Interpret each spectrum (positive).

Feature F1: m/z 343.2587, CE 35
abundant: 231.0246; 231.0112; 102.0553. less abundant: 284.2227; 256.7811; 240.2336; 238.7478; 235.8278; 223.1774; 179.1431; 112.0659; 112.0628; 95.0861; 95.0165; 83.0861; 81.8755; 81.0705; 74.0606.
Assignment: Ion formula probably C18H35N2O4+. This ion alone may not settle the call. Some main peaks are unassigned, so the spectrum may be mixed.

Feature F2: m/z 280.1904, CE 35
abundant: 179.1429 [C12H19O+]; 161.1323 [C12H17+]; 102.0553 [C4H8NO2+]; 95.0859 [C7H11+]; 81.0704 [C6H9+]; 67.0549 [C5H7+]. less abundant: 280.1910 [C16H26NO3+ precursor]; 234.1849 [C15H24NO+ (loss of CH2O2)]; 151.1480 [C11H19+]; 137.1323 [C10H17+]; 135.1167 [C10H15+]; 133.1011 [C10H13+]; 119.0857 [C9H11+]; 109.1014 [C8H13+]; 105.0702 [C8H9+]; 93.0703 [C7H9+]; 91.0547 [C7H7+]; 74.0606 [C3H8NO+].
Assignment: A weak lead: FA 12:2 amide of homoserine lactone, C16H25NO3, [M+H]+. (p = 0.64).

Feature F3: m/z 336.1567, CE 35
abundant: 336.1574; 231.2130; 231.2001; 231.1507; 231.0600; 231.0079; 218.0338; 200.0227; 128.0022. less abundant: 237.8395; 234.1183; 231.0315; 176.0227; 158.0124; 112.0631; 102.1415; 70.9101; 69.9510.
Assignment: Ion formula probably C16H27KNO4+. This ion alone may not settle the call. Some main peaks are unassigned, so the spectrum may be mixed.

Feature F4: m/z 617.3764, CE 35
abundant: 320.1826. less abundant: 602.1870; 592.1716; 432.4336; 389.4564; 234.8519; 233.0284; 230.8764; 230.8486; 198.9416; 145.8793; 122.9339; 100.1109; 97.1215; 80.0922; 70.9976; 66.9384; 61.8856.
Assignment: A weak lead: FA 12:1;O amide of homoserine lactone, C16H27NO4, [2M+Na]+. This ion alone may not settle the call. (p = 0.57).

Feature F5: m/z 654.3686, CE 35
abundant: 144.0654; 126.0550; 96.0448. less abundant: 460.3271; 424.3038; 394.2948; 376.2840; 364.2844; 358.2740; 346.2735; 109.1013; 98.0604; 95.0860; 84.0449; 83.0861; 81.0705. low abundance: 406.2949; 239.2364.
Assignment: Fragments with one fitting formula: 144.0654 C6H10NO3+, 126.0550 C6H8NO2+, 109.1013 C8H13+, 98.0604 C5H8NO+, 96.0448 C5H6NO+, 95.0860 C7H11+, 84.0449 C4H6NO+, 83.0861 C6H11+. Formula: undetermined. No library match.

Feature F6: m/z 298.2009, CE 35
abundant: 137.1324 [C10H17+]; 102.0553 [C4H8NO2+]; 95.0859 [C7H11+]; 81.0704 [C6H9+]. less abundant: 179.1429 [C12H19O+]; 161.1323 [C12H17+]; 155.1429 [C10H19O+]; 119.0857 [C9H11+]; 109.1014 [C8H13+]; 74.0606 [C3H8NO+]; 74.0242 [C2H4NO2+]; 69.0705 [C5H9+]; 67.0549 [C5H7+]. low abundance: 93.0704; 84.0449; 83.0860; 79.0548; 56.0501.
Assignment: A weak lead: FA 12:1;O amide of homoserine lactone, C16H27NO4, [M+H]+. (p = 0.61).

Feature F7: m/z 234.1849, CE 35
abundant: 234.1849 [C15H24NO+ precursor]; 150.0912 [C9H12NO+ (loss of C6H12)]; 56.0502 [C3H6N+]. less abundant: 206.1900 [C14H24N+ (loss of CO)]; 164.1070 [C10H14NO+ (loss of C5H10)]; 136.0756 [C8H10NO+ (loss of C7H14)]; 109.1013 [C8H13+]; 98.0605 [C5H8NO+]; 95.0859 [C7H11+]; 93.0704 [C7H9+]; 86.0605 [C4H8NO+]; 84.0450 [C4H6NO+]; 81.0705 [C6H9+]; 79.0547 [C6H7+]; 67.0548 [C5H7+]. low abundance: 137.1323 [C10H17+ (loss of C5H7NO)]; 122.0967 [C8H12N+]; 107.0858 [C8H11+].
Assignment: Ion formula probably C15H24NO+. May be an in-source fragment. (p = 0.89).

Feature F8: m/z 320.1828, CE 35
abundant: 320.1826 [C16H27NNaO4+ precursor]. less abundant: 166.0473 [C6H9NNaO3+]. low abundance: 194.0422 [C7H9NNaO4+].
Assignment: Likely formula C16H27NO4 ([M+Na]+, ion C16H27NNaO4+). (p = 0.77).
